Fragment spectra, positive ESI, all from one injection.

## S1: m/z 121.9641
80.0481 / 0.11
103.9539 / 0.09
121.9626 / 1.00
Reads as inorganic or metal-containing ion. A better scan would help confirm this. Elutes at 606 s.

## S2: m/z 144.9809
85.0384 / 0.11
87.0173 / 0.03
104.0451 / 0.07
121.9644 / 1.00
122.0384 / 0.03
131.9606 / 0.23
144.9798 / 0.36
Tentative composition C2H7ClO3P+. A better scan would help confirm this. Some main peaks are unassigned, so the spectrum may be mixed. Elutes at 581 s.

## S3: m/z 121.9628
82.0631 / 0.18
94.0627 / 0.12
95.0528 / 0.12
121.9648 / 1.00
Reads as inorganic or metal-containing ion. A better scan would help confirm this. Elutes at 614 s.

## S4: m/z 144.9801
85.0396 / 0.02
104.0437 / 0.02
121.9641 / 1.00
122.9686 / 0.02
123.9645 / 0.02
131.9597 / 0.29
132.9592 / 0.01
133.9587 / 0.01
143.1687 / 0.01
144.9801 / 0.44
Reads as inorganic or metal-containing ion. Elutes at 623 s.

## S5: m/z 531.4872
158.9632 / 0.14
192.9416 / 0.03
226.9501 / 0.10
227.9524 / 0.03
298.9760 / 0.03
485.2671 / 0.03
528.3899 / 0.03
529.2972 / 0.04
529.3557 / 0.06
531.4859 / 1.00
Tentative composition C32H64N2NaO2+. This ion alone may not settle the call. Elutes at 584 s.

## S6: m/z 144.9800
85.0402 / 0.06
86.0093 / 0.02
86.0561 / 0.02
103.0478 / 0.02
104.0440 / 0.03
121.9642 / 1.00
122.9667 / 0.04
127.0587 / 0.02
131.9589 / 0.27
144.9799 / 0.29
Reads as inorganic or metal-containing ion. Elutes at 588 s.

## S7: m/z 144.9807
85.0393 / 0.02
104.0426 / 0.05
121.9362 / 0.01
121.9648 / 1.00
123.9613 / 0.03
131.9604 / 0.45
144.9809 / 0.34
Reads as inorganic or metal-containing ion. Elutes at 605 s.

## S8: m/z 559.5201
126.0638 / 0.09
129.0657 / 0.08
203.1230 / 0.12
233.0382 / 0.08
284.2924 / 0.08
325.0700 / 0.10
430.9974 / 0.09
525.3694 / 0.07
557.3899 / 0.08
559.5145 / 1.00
Tentative composition C34H68N2NaO2+. This ion alone may not settle the call. Elutes at 626 s.

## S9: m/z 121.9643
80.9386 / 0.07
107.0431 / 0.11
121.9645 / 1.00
Reads as inorganic or metal-containing ion. A better scan would help confirm this. Elutes at 623 s.

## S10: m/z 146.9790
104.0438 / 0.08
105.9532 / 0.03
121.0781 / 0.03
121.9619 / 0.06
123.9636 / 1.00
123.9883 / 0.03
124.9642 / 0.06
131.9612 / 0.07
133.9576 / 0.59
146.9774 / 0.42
Reads as inorganic or metal-containing ion. Elutes at 614 s.

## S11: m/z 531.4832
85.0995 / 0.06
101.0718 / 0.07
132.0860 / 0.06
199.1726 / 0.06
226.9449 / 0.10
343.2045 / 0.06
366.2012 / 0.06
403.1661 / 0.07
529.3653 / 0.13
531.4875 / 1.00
Tentative composition C32H64N2NaO2+. This ion alone may not settle the call. Elutes at 582 s.

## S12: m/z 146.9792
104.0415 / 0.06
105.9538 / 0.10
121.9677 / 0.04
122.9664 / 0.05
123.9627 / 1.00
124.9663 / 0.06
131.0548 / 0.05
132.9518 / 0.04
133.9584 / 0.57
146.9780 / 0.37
Reads as inorganic or metal-containing ion. Elutes at 625 s.

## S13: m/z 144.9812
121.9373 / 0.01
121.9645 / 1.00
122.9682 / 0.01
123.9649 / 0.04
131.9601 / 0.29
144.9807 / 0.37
Reads as inorganic or metal-containing ion. Elutes at 617 s.

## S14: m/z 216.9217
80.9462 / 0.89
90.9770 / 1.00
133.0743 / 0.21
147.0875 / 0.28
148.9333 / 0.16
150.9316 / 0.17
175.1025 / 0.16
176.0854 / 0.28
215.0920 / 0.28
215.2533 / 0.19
Tentative composition C5H4Cl3O3+. A better scan would help confirm this. Elutes at 605 s.

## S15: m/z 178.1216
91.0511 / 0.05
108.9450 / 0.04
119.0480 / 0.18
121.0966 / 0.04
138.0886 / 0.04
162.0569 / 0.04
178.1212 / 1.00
Composition C11H16NO+; not identified further. A better scan would help confirm this. Elutes at 585 s.

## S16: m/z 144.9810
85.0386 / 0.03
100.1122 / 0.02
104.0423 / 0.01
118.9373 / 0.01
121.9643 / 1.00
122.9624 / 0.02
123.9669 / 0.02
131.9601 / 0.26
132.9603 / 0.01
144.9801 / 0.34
Tentative composition C2H7ClO3P+. A better scan would help confirm this. Some main peaks are unassigned, so the spectrum may be mixed. Elutes at 612 s.

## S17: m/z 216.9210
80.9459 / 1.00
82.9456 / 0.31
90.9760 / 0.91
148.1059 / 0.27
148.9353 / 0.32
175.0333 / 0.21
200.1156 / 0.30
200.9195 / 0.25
Reads as inorganic or metal-containing ion. Elutes at 592 s.

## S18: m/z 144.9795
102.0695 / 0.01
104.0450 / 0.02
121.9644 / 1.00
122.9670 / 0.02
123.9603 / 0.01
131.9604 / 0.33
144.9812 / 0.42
Reads as inorganic or metal-containing ion. Elutes at 619 s.

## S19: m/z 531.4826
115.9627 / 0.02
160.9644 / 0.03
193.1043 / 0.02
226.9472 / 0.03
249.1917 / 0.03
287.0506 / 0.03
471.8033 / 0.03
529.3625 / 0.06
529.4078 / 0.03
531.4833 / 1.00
Tentative composition C32H64N2NaO2+. This ion alone may not settle the call. Elutes at 582 s.

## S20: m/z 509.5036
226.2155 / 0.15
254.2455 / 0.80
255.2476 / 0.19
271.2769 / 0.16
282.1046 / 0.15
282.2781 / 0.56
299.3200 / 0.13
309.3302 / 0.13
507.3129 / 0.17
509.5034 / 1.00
Composition C32H65N2O2+; not identified further. A better scan would help confirm this. Elutes at 584 s.

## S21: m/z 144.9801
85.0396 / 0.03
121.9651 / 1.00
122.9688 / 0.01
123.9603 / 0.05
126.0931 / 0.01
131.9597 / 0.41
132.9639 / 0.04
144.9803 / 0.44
Reads as inorganic or metal-containing ion. Elutes at 606 s.

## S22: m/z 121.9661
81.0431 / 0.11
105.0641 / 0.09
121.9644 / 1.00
Reads as inorganic or metal-containing ion. A better scan would help confirm this. Elutes at 597 s.

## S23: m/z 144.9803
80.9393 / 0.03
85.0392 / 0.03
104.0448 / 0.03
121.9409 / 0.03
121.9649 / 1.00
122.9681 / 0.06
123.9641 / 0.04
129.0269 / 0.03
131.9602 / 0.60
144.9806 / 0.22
Reads as inorganic or metal-containing ion. Elutes at 586 s.

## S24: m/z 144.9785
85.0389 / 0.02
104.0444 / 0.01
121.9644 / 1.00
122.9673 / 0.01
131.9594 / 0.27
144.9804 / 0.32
Reads as inorganic or metal-containing ion. Elutes at 620 s.

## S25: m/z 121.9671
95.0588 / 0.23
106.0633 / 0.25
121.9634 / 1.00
Reads as inorganic or metal-containing ion. A better scan would help confirm this. Elutes at 609 s.

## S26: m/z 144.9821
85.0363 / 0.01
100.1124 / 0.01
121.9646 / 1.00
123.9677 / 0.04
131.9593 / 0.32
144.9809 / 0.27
Reads as inorganic or metal-containing ion. Elutes at 610 s.

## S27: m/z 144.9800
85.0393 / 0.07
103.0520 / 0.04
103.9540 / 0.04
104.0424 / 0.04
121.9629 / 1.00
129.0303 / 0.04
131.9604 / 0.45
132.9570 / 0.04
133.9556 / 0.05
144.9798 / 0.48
Reads as inorganic or metal-containing ion. Elutes at 582 s.

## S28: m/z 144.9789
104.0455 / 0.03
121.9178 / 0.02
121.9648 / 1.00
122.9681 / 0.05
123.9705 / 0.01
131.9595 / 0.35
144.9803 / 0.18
Reads as inorganic or metal-containing ion. Elutes at 614 s.

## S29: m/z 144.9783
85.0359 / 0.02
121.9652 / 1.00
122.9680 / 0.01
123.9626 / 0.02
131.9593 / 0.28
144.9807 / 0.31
Reads as inorganic or metal-containing ion. A better scan would help confirm this. Elutes at 616 s.

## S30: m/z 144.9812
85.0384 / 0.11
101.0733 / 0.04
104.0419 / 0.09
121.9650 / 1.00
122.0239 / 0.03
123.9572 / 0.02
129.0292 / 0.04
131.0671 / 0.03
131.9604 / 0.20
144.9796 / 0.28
Tentative composition C2H7ClO3P+. A better scan would help confirm this. Some main peaks are unassigned, so the spectrum may be mixed. Elutes at 583 s.

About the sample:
Organism: Homo sapiens
Mass spectrometer: maXis
Study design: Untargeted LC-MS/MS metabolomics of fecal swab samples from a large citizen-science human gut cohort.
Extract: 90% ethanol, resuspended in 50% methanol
Clinical group: unhealthy (not otherwise specified)
Material: feces
Title: AmericanGut3K dataset
Repository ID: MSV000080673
